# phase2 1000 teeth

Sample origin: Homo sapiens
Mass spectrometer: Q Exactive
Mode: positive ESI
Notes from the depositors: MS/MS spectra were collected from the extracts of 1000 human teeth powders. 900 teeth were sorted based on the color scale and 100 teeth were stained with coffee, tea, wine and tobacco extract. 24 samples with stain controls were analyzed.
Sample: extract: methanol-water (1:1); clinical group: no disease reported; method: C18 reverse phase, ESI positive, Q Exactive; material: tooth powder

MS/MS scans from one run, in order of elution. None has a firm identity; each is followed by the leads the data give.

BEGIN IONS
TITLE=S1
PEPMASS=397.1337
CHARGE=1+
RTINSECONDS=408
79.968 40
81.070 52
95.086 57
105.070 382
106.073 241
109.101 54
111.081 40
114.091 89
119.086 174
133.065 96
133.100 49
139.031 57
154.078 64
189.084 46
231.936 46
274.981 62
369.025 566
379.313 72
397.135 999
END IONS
Fragments with one fitting formula: 119.086 C9H11+, 114.091 C6H12NO+, 111.081 C7H11O+, 109.101 C8H13+, 105.070 C8H9+, 95.086 C7H11+, 81.070 C6H9+. No formula scored well. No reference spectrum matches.

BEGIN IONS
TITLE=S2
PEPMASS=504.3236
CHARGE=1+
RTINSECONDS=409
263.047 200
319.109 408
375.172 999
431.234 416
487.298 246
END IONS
Tentatively CC(C)(C)c1cc2c(c(C(C)(C)C)c1)OP(=O)(O)Oc1c(cc(C(C)(C)C)cc1C(C)(C)C)C2 (C29H43O4P, [M+NH4]+).
Chance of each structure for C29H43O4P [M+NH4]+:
  CC(C)(C)c1cc2c(c(C(C)(C)C)c1)OP(=O)(O)Oc1c(cc(C(C)(C)C)cc1C(C)(C)C)C2 (0.63)
  not listed (0.37)
Peak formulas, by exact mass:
  263.047 C13H12O4P+
  319.109 C17H20O4P+ loss of C12H27N
  375.172 C21H28O4P+ loss of C8H19N
  431.234 C25H36O4P+ loss of C4H11N
  487.298 C29H44O4P+ loss of NH3

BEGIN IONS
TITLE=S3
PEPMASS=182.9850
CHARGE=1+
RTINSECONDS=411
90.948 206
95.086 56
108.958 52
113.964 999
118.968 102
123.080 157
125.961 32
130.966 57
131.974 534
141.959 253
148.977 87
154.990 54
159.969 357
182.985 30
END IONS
Likely inorganic or metal-containing ion.

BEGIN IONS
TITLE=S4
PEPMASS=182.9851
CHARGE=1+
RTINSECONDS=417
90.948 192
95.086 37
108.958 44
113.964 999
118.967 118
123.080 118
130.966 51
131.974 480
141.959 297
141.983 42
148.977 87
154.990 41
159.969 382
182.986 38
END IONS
Likely inorganic or metal-containing ion.

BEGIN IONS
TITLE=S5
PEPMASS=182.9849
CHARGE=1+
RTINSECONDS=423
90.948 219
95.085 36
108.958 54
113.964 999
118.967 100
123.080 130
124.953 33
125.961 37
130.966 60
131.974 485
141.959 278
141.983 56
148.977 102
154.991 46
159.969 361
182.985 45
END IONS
Likely inorganic or metal-containing ion.

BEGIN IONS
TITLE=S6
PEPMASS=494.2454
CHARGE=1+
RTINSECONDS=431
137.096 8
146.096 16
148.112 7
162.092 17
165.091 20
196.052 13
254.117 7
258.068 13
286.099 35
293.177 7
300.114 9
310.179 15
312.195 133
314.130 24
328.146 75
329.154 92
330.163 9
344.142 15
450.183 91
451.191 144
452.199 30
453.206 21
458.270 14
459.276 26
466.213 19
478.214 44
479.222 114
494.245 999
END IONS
Losses from the precursor: C2H4 to 466.213, C3H6 to 452.199. Fragments with one fitting formula: 148.112 C10H14N+, 146.096 C10H12N+. Tentative formulas, best first: C30H37ClNO3+ (100% of fragment height). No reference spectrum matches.

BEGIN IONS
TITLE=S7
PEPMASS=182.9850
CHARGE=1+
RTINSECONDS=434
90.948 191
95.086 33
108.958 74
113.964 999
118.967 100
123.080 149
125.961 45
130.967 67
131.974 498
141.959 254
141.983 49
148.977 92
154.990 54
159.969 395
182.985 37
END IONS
Likely inorganic or metal-containing ion.

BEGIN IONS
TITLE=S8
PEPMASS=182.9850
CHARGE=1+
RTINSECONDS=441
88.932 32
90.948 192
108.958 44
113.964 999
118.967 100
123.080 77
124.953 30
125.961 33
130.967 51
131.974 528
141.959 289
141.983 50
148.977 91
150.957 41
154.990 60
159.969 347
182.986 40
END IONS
Likely inorganic or metal-containing ion.

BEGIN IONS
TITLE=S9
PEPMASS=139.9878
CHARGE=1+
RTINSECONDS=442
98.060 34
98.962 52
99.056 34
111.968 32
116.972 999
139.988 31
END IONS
Likely inorganic or metal-containing ion. A better scan would help confirm this.

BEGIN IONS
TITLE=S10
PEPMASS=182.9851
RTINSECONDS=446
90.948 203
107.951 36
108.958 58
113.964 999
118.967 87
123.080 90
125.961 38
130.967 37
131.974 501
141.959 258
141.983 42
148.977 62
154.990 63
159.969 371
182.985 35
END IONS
Likely inorganic or metal-containing ion.

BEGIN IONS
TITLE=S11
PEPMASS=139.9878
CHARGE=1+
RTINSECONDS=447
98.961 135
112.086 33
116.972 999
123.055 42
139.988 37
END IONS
Likely inorganic or metal-containing ion. A better scan would help confirm this.

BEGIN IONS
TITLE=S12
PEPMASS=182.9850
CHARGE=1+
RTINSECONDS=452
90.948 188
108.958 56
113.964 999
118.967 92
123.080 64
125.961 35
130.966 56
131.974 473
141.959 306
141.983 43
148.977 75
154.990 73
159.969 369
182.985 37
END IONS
Likely inorganic or metal-containing ion.

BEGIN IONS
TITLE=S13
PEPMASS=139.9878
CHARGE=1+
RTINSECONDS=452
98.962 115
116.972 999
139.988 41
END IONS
Likely inorganic or metal-containing ion. A better scan would help confirm this.

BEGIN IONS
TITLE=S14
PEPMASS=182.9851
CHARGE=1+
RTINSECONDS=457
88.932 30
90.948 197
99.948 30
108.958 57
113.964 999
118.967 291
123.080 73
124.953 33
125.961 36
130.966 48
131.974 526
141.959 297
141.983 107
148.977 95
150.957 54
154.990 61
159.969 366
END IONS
Likely inorganic or metal-containing ion.

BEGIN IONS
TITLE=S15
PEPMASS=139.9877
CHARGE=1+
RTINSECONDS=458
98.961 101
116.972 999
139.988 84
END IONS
Likely inorganic or metal-containing ion.

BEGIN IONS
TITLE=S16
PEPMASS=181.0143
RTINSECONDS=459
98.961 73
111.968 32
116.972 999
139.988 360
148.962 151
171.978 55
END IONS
Likely inorganic or metal-containing ion.

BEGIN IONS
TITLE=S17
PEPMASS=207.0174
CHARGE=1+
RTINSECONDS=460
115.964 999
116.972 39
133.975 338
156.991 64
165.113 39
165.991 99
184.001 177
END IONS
Likely inorganic or metal-containing ion. A better scan would help confirm this.

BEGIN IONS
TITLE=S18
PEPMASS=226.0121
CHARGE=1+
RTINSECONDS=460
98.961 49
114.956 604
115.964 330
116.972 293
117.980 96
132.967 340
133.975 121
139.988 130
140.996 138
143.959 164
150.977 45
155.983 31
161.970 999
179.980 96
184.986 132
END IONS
Likely inorganic or metal-containing ion.

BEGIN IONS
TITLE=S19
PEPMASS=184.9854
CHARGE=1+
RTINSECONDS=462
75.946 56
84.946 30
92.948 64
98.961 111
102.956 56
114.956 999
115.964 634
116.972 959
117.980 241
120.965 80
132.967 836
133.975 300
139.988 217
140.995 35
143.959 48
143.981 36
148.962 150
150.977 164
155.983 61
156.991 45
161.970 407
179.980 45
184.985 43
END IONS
Likely inorganic or metal-containing ion.
